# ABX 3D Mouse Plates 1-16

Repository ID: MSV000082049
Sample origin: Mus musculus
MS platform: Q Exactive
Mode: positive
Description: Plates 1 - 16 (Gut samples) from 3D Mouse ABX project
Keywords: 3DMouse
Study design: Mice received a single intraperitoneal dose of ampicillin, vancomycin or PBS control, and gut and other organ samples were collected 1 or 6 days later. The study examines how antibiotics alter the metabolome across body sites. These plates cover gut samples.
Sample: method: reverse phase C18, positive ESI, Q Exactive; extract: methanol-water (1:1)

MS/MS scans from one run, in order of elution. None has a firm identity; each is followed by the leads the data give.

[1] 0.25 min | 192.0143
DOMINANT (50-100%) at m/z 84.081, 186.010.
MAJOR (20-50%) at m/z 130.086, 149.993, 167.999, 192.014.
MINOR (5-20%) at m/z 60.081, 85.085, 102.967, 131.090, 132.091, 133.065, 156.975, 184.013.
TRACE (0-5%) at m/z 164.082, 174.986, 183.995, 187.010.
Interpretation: No annotation.

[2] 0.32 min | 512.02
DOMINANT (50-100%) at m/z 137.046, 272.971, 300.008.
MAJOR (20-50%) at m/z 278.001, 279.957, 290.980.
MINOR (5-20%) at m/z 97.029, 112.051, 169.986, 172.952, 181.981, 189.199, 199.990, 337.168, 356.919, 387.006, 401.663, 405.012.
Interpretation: Small ions: 137.046 C5H5N4O+, 97.029 C5H5O2+.

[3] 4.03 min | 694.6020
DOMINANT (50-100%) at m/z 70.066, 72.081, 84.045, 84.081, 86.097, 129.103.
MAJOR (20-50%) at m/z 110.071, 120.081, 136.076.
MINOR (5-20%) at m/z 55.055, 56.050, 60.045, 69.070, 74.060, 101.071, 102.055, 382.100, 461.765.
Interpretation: Small ions: 136.076 C8H10NO+, 129.103 C6H13N2O+, 120.081 C8H10N+, 110.071 C5H8N3+, 102.055 C4H8NO2+, 101.071 C4H9N2O+, 86.097 C5H12N+, 84.081 C5H10N+, 84.045 C4H6NO+, 74.060 C3H8NO+, 72.081 C4H10N+, 70.066 C4H8N+, 69.070 C5H9+, 60.045 C2H6NO+, 56.050 C3H6N+, 55.055 C4H7+.

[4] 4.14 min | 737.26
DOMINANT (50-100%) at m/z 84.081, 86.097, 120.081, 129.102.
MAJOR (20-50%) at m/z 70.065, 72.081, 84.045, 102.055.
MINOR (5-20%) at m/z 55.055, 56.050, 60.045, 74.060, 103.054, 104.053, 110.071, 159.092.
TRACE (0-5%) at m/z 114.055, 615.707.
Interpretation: Small ions: 159.092 C10H11N2+, 129.102 C6H13N2O+, 120.081 C8H10N+, 110.071 C5H8N3+, 103.054 C8H7+, 102.055 C4H8NO2+, 86.097 C5H12N+, 84.081 C5H10N+, 84.045 C4H6NO+, 74.060 C3H8NO+, 72.081 C4H10N+, 70.065 C4H8N+, 60.045 C2H6NO+, 56.050 C3H6N+, 55.055 C4H7+.

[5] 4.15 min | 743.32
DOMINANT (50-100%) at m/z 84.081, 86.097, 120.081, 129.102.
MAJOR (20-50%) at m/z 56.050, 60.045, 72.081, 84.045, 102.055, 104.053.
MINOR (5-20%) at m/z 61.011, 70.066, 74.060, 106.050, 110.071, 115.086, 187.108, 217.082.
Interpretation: Small ions: 129.102 C6H13N2O+, 120.081 C8H10N+, 115.086 C5H11N2O+, 110.071 C5H8N3+, 106.050 C3H8NO3+, 102.055 C4H8NO2+, 86.097 C5H12N+, 84.081 C5H10N+, 84.045 C4H6NO+, 74.060 C3H8NO+, 72.081 C4H10N+, 70.066 C4H8N+, 60.045 C2H6NO+, 56.050 C3H6N+.

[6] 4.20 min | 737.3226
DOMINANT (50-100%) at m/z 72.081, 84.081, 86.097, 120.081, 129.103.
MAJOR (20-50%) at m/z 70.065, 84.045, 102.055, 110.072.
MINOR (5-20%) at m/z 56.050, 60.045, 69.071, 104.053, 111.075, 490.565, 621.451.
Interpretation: Small ions: 129.103 C6H13N2O+, 120.081 C8H10N+, 110.072 C5H8N3+, 102.055 C4H8NO2+, 86.097 C5H12N+, 84.081 C5H10N+, 84.045 C4H6NO+, 72.081 C4H10N+, 70.065 C4H8N+, 69.071 C5H9+, 60.045 C2H6NO+, 56.050 C3H6N+.

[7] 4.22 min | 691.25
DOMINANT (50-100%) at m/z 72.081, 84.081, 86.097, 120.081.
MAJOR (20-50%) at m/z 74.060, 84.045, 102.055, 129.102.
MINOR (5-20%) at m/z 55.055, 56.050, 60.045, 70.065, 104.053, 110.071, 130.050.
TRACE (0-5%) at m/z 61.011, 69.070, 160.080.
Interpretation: Small ions: 130.050 C5H8NO3+, 129.102 C6H13N2O+, 120.081 C8H10N+, 110.071 C5H8N3+, 102.055 C4H8NO2+, 86.097 C5H12N+, 84.081 C5H10N+, 84.045 C4H6NO+, 74.060 C3H8NO+, 72.081 C4H10N+, 70.065 C4H8N+, 60.045 C2H6NO+, 56.050 C3H6N+, 55.055 C4H7+.

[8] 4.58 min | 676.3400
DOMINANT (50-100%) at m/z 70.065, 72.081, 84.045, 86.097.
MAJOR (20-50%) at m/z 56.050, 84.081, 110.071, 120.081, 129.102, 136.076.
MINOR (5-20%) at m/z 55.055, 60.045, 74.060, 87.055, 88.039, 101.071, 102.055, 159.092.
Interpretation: Small ions: 159.092 C10H11N2+, 136.076 C8H10NO+, 129.102 C6H13N2O+, 120.081 C8H10N+, 110.071 C5H8N3+, 102.055 C4H8NO2+, 101.071 C4H9N2O+, 88.039 C3H6NO2+, 87.055 C3H7N2O+, 86.097 C5H12N+, 84.081 C5H10N+, 84.045 C4H6NO+, 74.060 C3H8NO+, 72.081 C4H10N+, 70.065 C4H8N+, 60.045 C2H6NO+, 56.050 C3H6N+, 55.055 C4H7+.

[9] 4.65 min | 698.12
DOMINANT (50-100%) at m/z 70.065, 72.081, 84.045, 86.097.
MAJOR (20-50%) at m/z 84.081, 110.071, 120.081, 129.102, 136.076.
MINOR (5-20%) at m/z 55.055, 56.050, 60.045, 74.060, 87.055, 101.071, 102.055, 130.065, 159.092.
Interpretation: Small ions: 159.092 C10H11N2+, 136.076 C8H10NO+, 130.065 C9H8N+, 129.102 C6H13N2O+, 120.081 C8H10N+, 110.071 C5H8N3+, 102.055 C4H8NO2+, 101.071 C4H9N2O+, 87.055 C3H7N2O+, 86.097 C5H12N+, 84.081 C5H10N+, 84.045 C4H6NO+, 74.060 C3H8NO+, 72.081 C4H10N+, 70.065 C4H8N+, 60.045 C2H6NO+, 56.050 C3H6N+, 55.055 C4H7+.

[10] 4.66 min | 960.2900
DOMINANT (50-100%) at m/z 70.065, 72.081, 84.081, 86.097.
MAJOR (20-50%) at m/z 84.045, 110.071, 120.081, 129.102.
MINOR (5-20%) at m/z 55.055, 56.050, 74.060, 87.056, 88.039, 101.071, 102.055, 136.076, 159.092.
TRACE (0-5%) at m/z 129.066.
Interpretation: Small ions: 159.092 C10H11N2+, 136.076 C8H10NO+, 129.102 C6H13N2O+, 120.081 C8H10N+, 110.071 C5H8N3+, 102.055 C4H8NO2+, 101.071 C4H9N2O+, 88.039 C3H6NO2+, 87.056 C3H7N2O+, 86.097 C5H12N+, 84.081 C5H10N+, 84.045 C4H6NO+, 74.060 C3H8NO+, 72.081 C4H10N+, 70.065 C4H8N+, 56.050 C3H6N+, 55.055 C4H7+.

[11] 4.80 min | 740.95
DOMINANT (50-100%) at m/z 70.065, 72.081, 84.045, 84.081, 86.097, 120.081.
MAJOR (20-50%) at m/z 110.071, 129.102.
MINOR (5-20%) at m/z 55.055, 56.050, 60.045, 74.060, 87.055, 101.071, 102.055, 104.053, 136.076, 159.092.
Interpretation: Small ions: 159.092 C10H11N2+, 136.076 C8H10NO+, 129.102 C6H13N2O+, 120.081 C8H10N+, 110.071 C5H8N3+, 102.055 C4H8NO2+, 101.071 C4H9N2O+, 87.055 C3H7N2O+, 86.097 C5H12N+, 84.081 C5H10N+, 84.045 C4H6NO+, 74.060 C3H8NO+, 72.081 C4H10N+, 70.065 C4H8N+, 60.045 C2H6NO+, 56.050 C3H6N+, 55.055 C4H7+.

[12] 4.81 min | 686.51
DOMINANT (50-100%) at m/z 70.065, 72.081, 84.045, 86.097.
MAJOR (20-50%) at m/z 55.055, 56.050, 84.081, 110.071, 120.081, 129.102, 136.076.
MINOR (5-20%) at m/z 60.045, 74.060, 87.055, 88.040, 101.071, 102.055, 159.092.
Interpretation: Small ions: 159.092 C10H11N2+, 136.076 C8H10NO+, 129.102 C6H13N2O+, 120.081 C8H10N+, 110.071 C5H8N3+, 102.055 C4H8NO2+, 101.071 C4H9N2O+, 88.040 C3H6NO2+, 87.055 C3H7N2O+, 86.097 C5H12N+, 84.081 C5H10N+, 84.045 C4H6NO+, 74.060 C3H8NO+, 72.081 C4H10N+, 70.065 C4H8N+, 60.045 C2H6NO+, 56.050 C3H6N+, 55.055 C4H7+.

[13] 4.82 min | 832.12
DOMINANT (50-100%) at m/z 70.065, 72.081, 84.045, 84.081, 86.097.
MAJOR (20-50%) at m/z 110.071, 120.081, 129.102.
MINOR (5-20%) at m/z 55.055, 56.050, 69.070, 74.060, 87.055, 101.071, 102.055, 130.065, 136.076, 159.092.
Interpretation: Small ions: 159.092 C10H11N2+, 136.076 C8H10NO+, 130.065 C9H8N+, 129.102 C6H13N2O+, 120.081 C8H10N+, 110.071 C5H8N3+, 102.055 C4H8NO2+, 101.071 C4H9N2O+, 87.055 C3H7N2O+, 86.097 C5H12N+, 84.081 C5H10N+, 84.045 C4H6NO+, 74.060 C3H8NO+, 72.081 C4H10N+, 70.065 C4H8N+, 69.070 C5H9+, 56.050 C3H6N+, 55.055 C4H7+.

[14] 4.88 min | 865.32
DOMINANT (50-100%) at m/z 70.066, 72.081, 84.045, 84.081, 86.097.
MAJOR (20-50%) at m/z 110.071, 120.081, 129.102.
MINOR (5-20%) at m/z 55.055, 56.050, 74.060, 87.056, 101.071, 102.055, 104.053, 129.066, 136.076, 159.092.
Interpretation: Small ions: 159.092 C10H11N2+, 136.076 C8H10NO+, 129.102 C6H13N2O+, 129.066 C5H9N2O2+, 120.081 C8H10N+, 110.071 C5H8N3+, 102.055 C4H8NO2+, 101.071 C4H9N2O+, 87.056 C3H7N2O+, 86.097 C5H12N+, 84.081 C5H10N+, 84.045 C4H6NO+, 74.060 C3H8NO+, 72.081 C4H10N+, 70.066 C4H8N+, 56.050 C3H6N+, 55.055 C4H7+.

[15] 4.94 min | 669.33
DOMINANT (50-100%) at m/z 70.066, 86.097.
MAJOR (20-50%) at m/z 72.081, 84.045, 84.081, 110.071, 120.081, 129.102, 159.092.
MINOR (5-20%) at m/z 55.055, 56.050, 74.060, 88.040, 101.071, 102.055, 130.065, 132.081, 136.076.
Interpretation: Small ions: 159.092 C10H11N2+, 136.076 C8H10NO+, 132.081 C9H10N+, 130.065 C9H8N+, 129.102 C6H13N2O+, 120.081 C8H10N+, 110.071 C5H8N3+, 102.055 C4H8NO2+, 101.071 C4H9N2O+, 88.040 C3H6NO2+, 86.097 C5H12N+, 84.081 C5H10N+, 84.045 C4H6NO+, 74.060 C3H8NO+, 72.081 C4H10N+, 70.066 C4H8N+, 56.050 C3H6N+, 55.055 C4H7+.

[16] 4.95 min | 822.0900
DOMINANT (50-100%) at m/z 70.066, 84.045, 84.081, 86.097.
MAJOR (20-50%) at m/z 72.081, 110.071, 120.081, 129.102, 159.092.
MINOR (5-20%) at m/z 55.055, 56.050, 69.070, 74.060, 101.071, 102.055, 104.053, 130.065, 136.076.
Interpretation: Small ions: 159.092 C10H11N2+, 136.076 C8H10NO+, 130.065 C9H8N+, 129.102 C6H13N2O+, 120.081 C8H10N+, 110.071 C5H8N3+, 102.055 C4H8NO2+, 101.071 C4H9N2O+, 86.097 C5H12N+, 84.081 C5H10N+, 84.045 C4H6NO+, 74.060 C3H8NO+, 72.081 C4H10N+, 70.066 C4H8N+, 69.070 C5H9+, 56.050 C3H6N+, 55.055 C4H7+.

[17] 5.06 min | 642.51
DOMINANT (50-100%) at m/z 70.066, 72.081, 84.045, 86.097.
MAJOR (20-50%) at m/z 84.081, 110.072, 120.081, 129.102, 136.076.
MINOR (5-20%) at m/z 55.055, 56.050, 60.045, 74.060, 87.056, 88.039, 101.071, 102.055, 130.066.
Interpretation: Small ions: 136.076 C8H10NO+, 130.066 C9H8N+, 129.102 C6H13N2O+, 120.081 C8H10N+, 110.072 C5H8N3+, 102.055 C4H8NO2+, 101.071 C4H9N2O+, 88.039 C3H6NO2+, 87.056 C3H7N2O+, 86.097 C5H12N+, 84.081 C5H10N+, 84.045 C4H6NO+, 74.060 C3H8NO+, 72.081 C4H10N+, 70.066 C4H8N+, 60.045 C2H6NO+, 56.050 C3H6N+, 55.055 C4H7+.

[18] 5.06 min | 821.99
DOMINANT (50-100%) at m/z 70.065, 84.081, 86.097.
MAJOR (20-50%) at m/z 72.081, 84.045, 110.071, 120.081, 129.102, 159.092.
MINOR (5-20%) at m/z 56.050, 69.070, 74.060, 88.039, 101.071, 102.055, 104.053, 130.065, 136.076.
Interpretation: Small ions: 159.092 C10H11N2+, 136.076 C8H10NO+, 130.065 C9H8N+, 129.102 C6H13N2O+, 120.081 C8H10N+, 110.071 C5H8N3+, 102.055 C4H8NO2+, 101.071 C4H9N2O+, 88.039 C3H6NO2+, 86.097 C5H12N+, 84.081 C5H10N+, 84.045 C4H6NO+, 74.060 C3H8NO+, 72.081 C4H10N+, 70.065 C4H8N+, 69.070 C5H9+, 56.050 C3H6N+.

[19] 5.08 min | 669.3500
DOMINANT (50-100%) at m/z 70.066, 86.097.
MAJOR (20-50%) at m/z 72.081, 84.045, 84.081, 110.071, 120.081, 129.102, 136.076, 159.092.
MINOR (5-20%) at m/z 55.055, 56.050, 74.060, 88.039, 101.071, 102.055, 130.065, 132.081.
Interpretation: Small ions: 159.092 C10H11N2+, 136.076 C8H10NO+, 132.081 C9H10N+, 130.065 C9H8N+, 129.102 C6H13N2O+, 120.081 C8H10N+, 110.071 C5H8N3+, 102.055 C4H8NO2+, 101.071 C4H9N2O+, 88.039 C3H6NO2+, 86.097 C5H12N+, 84.081 C5H10N+, 84.045 C4H6NO+, 74.060 C3H8NO+, 72.081 C4H10N+, 70.066 C4H8N+, 56.050 C3H6N+, 55.055 C4H7+.

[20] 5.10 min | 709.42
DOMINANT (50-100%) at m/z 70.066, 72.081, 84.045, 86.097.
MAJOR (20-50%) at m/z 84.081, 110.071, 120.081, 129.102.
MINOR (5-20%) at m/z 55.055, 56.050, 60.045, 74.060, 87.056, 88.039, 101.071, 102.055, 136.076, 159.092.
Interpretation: Small ions: 159.092 C10H11N2+, 136.076 C8H10NO+, 129.102 C6H13N2O+, 120.081 C8H10N+, 110.071 C5H8N3+, 102.055 C4H8NO2+, 101.071 C4H9N2O+, 88.039 C3H6NO2+, 87.056 C3H7N2O+, 86.097 C5H12N+, 84.081 C5H10N+, 84.045 C4H6NO+, 74.060 C3H8NO+, 72.081 C4H10N+, 70.066 C4H8N+, 60.045 C2H6NO+, 56.050 C3H6N+, 55.055 C4H7+.

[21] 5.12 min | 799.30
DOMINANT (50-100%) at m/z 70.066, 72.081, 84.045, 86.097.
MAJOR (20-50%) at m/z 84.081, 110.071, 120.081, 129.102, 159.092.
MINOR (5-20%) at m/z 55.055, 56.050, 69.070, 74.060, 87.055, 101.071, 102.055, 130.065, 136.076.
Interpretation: Small ions: 159.092 C10H11N2+, 136.076 C8H10NO+, 130.065 C9H8N+, 129.102 C6H13N2O+, 120.081 C8H10N+, 110.071 C5H8N3+, 102.055 C4H8NO2+, 101.071 C4H9N2O+, 87.055 C3H7N2O+, 86.097 C5H12N+, 84.081 C5H10N+, 84.045 C4H6NO+, 74.060 C3H8NO+, 72.081 C4H10N+, 70.066 C4H8N+, 69.070 C5H9+, 56.050 C3H6N+, 55.055 C4H7+.

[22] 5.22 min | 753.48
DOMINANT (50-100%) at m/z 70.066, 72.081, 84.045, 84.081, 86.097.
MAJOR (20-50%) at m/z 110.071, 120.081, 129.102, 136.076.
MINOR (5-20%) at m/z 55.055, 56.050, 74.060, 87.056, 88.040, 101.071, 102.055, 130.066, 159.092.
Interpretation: Small ions: 159.092 C10H11N2+, 136.076 C8H10NO+, 130.066 C9H8N+, 129.102 C6H13N2O+, 120.081 C8H10N+, 110.071 C5H8N3+, 102.055 C4H8NO2+, 101.071 C4H9N2O+, 88.040 C3H6NO2+, 87.056 C3H7N2O+, 86.097 C5H12N+, 84.081 C5H10N+, 84.045 C4H6NO+, 74.060 C3H8NO+, 72.081 C4H10N+, 70.066 C4H8N+, 56.050 C3H6N+, 55.055 C4H7+.

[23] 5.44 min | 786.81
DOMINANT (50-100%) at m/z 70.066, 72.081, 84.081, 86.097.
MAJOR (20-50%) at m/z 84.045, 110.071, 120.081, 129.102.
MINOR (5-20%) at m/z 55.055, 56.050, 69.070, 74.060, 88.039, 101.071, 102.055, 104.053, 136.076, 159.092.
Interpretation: Small ions: 159.092 C10H11N2+, 136.076 C8H10NO+, 129.102 C6H13N2O+, 120.081 C8H10N+, 110.071 C5H8N3+, 102.055 C4H8NO2+, 101.071 C4H9N2O+, 88.039 C3H6NO2+, 86.097 C5H12N+, 84.081 C5H10N+, 84.045 C4H6NO+, 74.060 C3H8NO+, 72.081 C4H10N+, 70.066 C4H8N+, 69.070 C5H9+, 56.050 C3H6N+, 55.055 C4H7+.

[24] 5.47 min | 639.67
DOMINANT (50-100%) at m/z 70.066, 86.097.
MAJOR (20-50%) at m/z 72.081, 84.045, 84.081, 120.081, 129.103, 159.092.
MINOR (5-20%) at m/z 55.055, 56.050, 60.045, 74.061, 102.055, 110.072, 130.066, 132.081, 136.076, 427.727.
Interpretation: Small ions: 159.092 C10H11N2+, 136.076 C8H10NO+, 132.081 C9H10N+, 130.066 C9H8N+, 129.103 C6H13N2O+, 120.081 C8H10N+, 110.072 C5H8N3+, 102.055 C4H8NO2+, 86.097 C5H12N+, 84.081 C5H10N+, 84.045 C4H6NO+, 74.061 C3H8NO+, 72.081 C4H10N+, 70.066 C4H8N+, 60.045 C2H6NO+, 56.050 C3H6N+, 55.055 C4H7+.

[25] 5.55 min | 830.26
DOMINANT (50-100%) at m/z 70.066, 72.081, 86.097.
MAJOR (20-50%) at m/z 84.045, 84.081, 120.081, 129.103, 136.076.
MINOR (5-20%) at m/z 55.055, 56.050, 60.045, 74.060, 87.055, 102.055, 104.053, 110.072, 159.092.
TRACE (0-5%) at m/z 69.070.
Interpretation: Small ions: 159.092 C10H11N2+, 136.076 C8H10NO+, 129.103 C6H13N2O+, 120.081 C8H10N+, 110.072 C5H8N3+, 102.055 C4H8NO2+, 87.055 C3H7N2O+, 86.097 C5H12N+, 84.081 C5H10N+, 84.045 C4H6NO+, 74.060 C3H8NO+, 72.081 C4H10N+, 70.066 C4H8N+, 60.045 C2H6NO+, 56.050 C3H6N+, 55.055 C4H7+.
